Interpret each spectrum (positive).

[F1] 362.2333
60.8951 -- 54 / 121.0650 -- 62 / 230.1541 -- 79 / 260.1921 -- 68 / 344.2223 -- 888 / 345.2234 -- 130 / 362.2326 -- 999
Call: Tentative composition C21H32NO4+. (p = 0.52). It comes off at 4.0 min.
Assigned peaks: 121.0650 C8H9O+; 230.1541 C15H20NO+; 344.2223 C21H30NO3+; 362.2326 precursor

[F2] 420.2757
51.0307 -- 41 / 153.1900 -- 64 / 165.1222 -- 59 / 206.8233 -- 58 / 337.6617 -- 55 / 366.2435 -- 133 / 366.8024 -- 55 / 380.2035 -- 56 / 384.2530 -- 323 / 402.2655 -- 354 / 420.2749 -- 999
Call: Ion formula C24H38NO5+; adduct and structure open. This scan alone may not settle the call. It comes off at 4.1 min.

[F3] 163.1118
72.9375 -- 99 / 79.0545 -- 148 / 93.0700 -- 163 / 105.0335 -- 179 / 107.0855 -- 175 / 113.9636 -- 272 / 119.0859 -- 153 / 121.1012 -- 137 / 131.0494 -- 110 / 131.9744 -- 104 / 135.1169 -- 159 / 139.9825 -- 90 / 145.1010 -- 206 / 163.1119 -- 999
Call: Ion formula C11H15O+; adduct and structure open. (p = 1.00). It comes off at 4.1 min.
Assigned peaks: 79.0545 C6H7+; 93.0700 C7H9+; 105.0335 C7H5O+; 107.0855 C8H11+; 119.0859 C9H11+; 121.1012 C9H13+; 135.1169 C10H15+; 145.1010 C11H13+; 163.1119 precursor

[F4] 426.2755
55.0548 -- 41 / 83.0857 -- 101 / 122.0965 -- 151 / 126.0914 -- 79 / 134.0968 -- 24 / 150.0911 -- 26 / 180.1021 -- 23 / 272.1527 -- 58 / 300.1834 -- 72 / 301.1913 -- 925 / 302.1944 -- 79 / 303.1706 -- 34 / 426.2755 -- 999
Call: Tentative composition C25H36N3O3+. (p = 0.69). It comes off at 4.1 min.
Assigned peaks: 55.0548 C4H7+; 83.0857 C6H11+; 122.0965 C8H12N+; 126.0914 C7H12NO+; 301.1913 C18H25N2O2+; 426.2755 precursor

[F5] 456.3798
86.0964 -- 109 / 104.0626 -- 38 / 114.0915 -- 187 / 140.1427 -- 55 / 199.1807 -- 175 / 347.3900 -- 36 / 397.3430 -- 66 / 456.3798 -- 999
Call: Likely formula C25H49N3O4 ([M+H]+, ion C25H50N3O4+). (p = 0.76). It comes off at 4.1 min.
Chance of each structure for C25H49N3O4 [M+H]+: CC(=O)NCCCCNCCCCCNC(=O)CCCCCCCCCCCCC(=O)O (in silico): 21%; not listed: 79%
Assigned peaks: 86.0964 C5H12N+; 104.0626 C8H8+•; 114.0915 C6H12NO+; 140.1427 C9H18N+; 199.1807 C11H23N2O+; 397.3430 C23H45N2O3+; 456.3798 precursor

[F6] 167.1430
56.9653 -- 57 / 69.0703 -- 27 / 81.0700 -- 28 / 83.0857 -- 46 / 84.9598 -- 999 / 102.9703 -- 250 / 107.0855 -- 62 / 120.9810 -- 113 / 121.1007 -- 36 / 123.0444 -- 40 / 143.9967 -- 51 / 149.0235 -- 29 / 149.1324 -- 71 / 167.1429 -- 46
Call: Ion formula C11H19O+; adduct and structure open. Some main peaks are unassigned, so the spectrum may be mixed. It comes off at 4.2 min.

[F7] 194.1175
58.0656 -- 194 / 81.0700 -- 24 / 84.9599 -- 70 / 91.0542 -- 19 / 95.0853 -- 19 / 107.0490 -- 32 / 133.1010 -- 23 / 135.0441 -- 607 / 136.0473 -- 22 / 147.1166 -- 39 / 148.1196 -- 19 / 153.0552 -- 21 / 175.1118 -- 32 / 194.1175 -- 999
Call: Tentatively (4-carboxyphenyl)methyl-trimethylazanium, C[N+](C)(C)Cc1ccc(C(=O)O)cc1 (C11H16NO2, [M]+). (p = 0.55). It comes off at 4.2 min.
Chance of each structure for C11H16NO2 [M]+: (4-carboxyphenyl)methyl-trimethylazanium, C[N+](C)(C)Cc1ccc(C(=O)O)cc1: 55%; (3-carboxyphenyl)methyl-trimethylazanium, C[N+](C)(C)Cc1cccc(C(=O)O)c1: 6%; not listed: 39%
Assigned peaks: 58.0656 C3H8N+; 81.0700 C6H9+; 107.0490 C7H7O+; 135.0441 C8H7O2+; 194.1175 precursor

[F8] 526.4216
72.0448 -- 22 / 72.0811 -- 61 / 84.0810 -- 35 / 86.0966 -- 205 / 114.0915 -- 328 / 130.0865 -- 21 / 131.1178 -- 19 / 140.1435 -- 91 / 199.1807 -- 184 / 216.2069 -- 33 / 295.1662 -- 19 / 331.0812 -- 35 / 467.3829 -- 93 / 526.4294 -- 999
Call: By mass alone: 140.1435 C9H18N+, 131.1178 C6H15N2O+, 130.0865 C6H12NO2+, 114.0915 C6H12NO+, 86.0966 C5H12N+, 84.0810 C5H10N+, 72.0811 C4H10N+, 72.0448 C3H6NO+. Ranked ion formulas (unconfirmed): C29H56N3O5+ (76% of fragment height). It comes off at 4.3 min.

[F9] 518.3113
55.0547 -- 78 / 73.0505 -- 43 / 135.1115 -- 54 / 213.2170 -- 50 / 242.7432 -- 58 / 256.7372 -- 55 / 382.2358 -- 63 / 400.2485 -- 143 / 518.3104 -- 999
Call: Tentative composition C29H44NO7+. (p = 0.51). It comes off at 4.3 min.
Chance of each structure for C29H43NO7 [M+H]+: CCC(O)CC(=O)OC(C)C1=CCC23OCCN(C)CC12CC(O)C12OC4(O)CCC1(C)C(CC=C32)C4: 12%; not listed: 88%
Assigned peaks: 55.0547 C4H7+; 382.2358 C21H34O6+•; 400.2485 C24H34NO4+; 518.3104 precursor

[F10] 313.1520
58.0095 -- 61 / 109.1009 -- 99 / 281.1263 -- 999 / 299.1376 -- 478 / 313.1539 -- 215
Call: Likely formula C16H22N2O3 ([M+Na]+, ion C16H22N2NaO3+). (p = 0.82). It comes off at 4.3 min.
Assigned peaks: 109.1009 C8H13+; 281.1263 C15H18N2NaO2+; 299.1376 C15H20N2NaO3+; 313.1539 precursor

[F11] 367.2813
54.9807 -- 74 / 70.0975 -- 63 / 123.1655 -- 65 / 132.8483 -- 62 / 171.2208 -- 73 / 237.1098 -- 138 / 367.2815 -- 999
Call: Tentative composition C20H40NaO4+. This scan alone may not settle the call. It comes off at 4.3 min.

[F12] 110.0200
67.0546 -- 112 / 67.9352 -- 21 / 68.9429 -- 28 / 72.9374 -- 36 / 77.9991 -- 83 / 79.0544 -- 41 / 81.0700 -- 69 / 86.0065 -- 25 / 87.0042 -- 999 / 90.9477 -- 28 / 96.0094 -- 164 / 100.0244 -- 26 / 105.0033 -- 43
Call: No confident match or formula. It comes off at 4.3 min.

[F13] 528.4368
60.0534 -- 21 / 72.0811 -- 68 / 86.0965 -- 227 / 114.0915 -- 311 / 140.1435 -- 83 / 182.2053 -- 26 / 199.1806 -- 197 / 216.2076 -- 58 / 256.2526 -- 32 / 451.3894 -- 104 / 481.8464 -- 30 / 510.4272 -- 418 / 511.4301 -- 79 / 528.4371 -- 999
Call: Likely formula C29H57N3O5 ([M+H]+, ion C29H58N3O5+). (p = 0.75). It comes off at 4.3 min.
Assigned peaks: 72.0811 C4H10N+; 86.0965 C5H12N+; 114.0915 C6H12NO+; 140.1435 C9H18N+; 199.1806 C11H23N2O+; 216.2076 C11H26N3O+; 451.3894 C27H51N2O3+; 510.4272 C29H56N3O4+; 528.4371 precursor

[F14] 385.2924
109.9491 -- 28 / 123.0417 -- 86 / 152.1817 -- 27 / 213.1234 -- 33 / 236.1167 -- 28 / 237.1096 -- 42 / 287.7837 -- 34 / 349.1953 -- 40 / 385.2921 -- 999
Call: Tentative composition C20H42NaO5+. This ion alone may not settle the call. It comes off at 4.4 min.

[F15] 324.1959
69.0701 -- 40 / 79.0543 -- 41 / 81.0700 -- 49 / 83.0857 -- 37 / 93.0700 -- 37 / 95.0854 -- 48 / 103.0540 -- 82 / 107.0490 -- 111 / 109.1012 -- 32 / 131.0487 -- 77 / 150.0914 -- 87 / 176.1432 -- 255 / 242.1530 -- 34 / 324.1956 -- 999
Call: Ion formula C21H26NO2+; adduct and structure open. This scan alone may not settle the call. (p = 0.97). It comes off at 4.4 min.
Assigned peaks: 69.0701 C5H9+; 79.0543 C6H7+; 81.0700 C6H9+; 83.0857 C6H11+; 93.0700 C7H9+; 95.0854 C7H11+; 103.0540 C8H7+; 107.0490 C7H7O+; 109.1012 C8H13+; 131.0487 C9H7O+; 150.0914 C9H12NO+; 176.1432 C12H18N+; 324.1956 precursor

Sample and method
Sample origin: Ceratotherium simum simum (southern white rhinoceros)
MS platform: Q Exactive
Study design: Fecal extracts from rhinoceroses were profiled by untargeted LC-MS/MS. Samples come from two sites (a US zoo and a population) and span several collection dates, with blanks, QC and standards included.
Material: feces
Sex: female
Setting: zoo
Health: healthy
Method: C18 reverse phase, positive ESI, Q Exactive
Extract: methanol-water (1:1)
Latitude and longitude as deposited: 32.88 N, 117.23 W
Data set: SD Zoo - Rhino fecal samples 2019
Keywords: Rhino, fecal
MassIVE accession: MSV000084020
